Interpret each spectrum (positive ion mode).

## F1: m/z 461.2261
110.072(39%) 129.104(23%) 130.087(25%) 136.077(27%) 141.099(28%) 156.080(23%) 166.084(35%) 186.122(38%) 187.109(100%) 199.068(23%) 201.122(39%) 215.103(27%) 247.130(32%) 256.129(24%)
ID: Best ion formula, uncertain: C19H33N4O9+. This scan alone may not settle the call. Observed at 187 s.
Annotated peaks: 247.130 = C13H17N3O2+•; 215.103 = C9H15N2O4+; 201.122 = C9H17N2O3+; 187.109 = C11H13N3+•; 186.122 = C8H16N3O2+; 156.080 = C11H10N+

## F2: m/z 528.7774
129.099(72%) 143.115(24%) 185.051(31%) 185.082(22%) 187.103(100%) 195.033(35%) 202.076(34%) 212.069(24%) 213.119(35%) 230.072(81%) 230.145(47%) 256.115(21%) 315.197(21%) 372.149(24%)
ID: Unknown. Observed at 188 s.

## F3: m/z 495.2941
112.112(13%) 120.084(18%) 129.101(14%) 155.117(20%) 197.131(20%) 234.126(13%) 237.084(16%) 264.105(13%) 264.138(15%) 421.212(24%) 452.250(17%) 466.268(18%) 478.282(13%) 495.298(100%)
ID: Likely formula C28H38N4O4 ([M+H]+, ion C28H39N4O4+). This scan alone may not settle the call. Observed at 186 s.
Annotated peaks: 495.298 = precursor; 466.268 = C27H36N3O4+ loss of CH3N; 452.250 = C26H34N3O4+ loss of C2H5N; 421.212 = C25H29N2O4+ loss of C3H10N2; 264.138 = C18H18NO+; 237.084 = C11H13N2O4+; 234.126 = C17H16N+; 197.131 = C15H17+; 155.117 = C8H15N2O+; 129.101 = C6H13N2O+; 112.112 = C7H14N+

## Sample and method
Species: Homo sapiens
MS platform: maXis
Preparation in this study: C18 reversed-phase LC-MS/MS, positive polarity, maXis instrument.
This injection: material: stool; clinical group: inflammatory bowel disease; method: C18 LC-MS/MS, positive mode, maXis
Data set: IBD Biobank Stool Samples - C18-LC-MS/MS Positive Polarity
Repository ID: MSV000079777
